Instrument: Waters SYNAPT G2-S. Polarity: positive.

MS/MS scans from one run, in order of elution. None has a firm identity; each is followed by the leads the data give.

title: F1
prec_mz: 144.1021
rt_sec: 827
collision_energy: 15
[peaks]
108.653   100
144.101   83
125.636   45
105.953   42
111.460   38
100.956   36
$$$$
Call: Tentative composition C7H14NO2+. This scan alone may not settle the call. Some main peaks are unassigned, so the spectrum may be mixed. The spectrum may be mixed.

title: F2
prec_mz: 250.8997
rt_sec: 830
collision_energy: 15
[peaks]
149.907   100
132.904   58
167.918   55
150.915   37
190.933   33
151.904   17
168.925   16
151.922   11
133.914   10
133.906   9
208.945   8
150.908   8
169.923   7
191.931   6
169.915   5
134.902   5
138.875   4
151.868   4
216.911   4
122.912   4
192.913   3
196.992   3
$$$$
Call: Likely inorganic or metal-containing ion. Estimated probability 0.80. The spectrum may be mixed.

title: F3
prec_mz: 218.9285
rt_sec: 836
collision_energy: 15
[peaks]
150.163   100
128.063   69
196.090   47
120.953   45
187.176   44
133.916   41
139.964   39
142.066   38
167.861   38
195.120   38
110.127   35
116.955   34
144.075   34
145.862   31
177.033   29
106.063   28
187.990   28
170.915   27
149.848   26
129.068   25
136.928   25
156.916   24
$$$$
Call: Mass differences fit H3PO4 to 120.953.

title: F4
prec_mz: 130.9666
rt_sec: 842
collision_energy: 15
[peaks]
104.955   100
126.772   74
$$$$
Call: Likely inorganic or metal-containing ion. This scan alone may not settle the call. Estimated probability 0.77.

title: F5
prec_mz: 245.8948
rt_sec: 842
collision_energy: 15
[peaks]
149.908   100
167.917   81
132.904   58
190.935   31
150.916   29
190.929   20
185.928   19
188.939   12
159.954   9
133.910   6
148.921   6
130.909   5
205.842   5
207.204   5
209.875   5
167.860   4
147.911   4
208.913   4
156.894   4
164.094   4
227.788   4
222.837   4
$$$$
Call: Likely inorganic or metal-containing ion. Estimated probability 0.80.

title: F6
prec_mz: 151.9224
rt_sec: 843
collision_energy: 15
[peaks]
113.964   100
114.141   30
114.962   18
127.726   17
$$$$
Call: Likely inorganic or metal-containing ion. This scan alone may not settle the call. Estimated probability 0.78.

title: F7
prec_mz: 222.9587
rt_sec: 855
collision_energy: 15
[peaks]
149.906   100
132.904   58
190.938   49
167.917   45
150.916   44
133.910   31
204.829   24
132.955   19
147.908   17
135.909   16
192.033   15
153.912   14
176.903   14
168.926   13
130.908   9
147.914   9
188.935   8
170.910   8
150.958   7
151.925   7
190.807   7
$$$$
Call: Likely inorganic or metal-containing ion. This scan alone may not settle the call. Estimated probability 0.78.

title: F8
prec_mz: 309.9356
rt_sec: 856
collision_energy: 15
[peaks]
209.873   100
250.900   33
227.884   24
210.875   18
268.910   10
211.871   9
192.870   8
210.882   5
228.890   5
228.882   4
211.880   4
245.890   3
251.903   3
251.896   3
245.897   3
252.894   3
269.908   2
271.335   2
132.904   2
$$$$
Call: Likely inorganic or metal-containing ion. Estimated probability 0.80.

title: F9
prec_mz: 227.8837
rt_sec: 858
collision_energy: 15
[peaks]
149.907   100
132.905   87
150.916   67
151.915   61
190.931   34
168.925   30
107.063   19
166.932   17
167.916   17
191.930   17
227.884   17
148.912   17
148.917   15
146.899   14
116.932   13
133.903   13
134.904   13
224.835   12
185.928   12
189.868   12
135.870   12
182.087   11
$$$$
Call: Likely inorganic or metal-containing ion. This scan alone may not settle the call. Estimated probability 0.78.

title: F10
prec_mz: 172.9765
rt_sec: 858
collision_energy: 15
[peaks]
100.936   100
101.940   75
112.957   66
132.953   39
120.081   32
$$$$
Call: Likely inorganic or metal-containing ion. This scan alone may not settle the call. Estimated probability 0.78. The spectrum may be mixed.

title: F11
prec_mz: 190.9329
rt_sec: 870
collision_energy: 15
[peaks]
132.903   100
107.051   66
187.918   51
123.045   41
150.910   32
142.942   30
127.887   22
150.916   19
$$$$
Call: Likely inorganic or metal-containing ion. This scan alone may not settle the call. Estimated probability 0.78.

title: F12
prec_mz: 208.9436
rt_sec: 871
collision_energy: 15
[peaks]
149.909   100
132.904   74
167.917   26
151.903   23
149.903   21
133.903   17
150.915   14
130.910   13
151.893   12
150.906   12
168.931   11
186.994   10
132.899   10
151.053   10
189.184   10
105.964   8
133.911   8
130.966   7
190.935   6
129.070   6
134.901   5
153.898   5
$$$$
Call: Likely inorganic or metal-containing ion. Estimated probability 0.80.

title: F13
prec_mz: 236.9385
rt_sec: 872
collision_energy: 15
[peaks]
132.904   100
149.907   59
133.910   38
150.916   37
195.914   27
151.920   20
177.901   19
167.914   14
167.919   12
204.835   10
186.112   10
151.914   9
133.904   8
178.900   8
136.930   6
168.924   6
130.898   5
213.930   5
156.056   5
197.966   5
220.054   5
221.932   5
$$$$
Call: Likely inorganic or metal-containing ion. Estimated probability 0.80.

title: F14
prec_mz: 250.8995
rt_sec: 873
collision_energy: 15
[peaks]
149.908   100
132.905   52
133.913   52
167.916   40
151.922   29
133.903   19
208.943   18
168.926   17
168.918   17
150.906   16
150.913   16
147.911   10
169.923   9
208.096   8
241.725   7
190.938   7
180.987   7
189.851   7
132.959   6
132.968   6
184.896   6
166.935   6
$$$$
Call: Likely inorganic or metal-containing ion. This scan alone may not settle the call. Estimated probability 0.78.

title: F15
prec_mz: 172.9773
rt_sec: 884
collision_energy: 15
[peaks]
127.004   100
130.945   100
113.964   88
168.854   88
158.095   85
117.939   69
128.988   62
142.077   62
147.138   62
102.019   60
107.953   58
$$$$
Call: Likely inorganic or metal-containing ion. This scan alone may not settle the call. Estimated probability 0.78. The spectrum may be mixed.
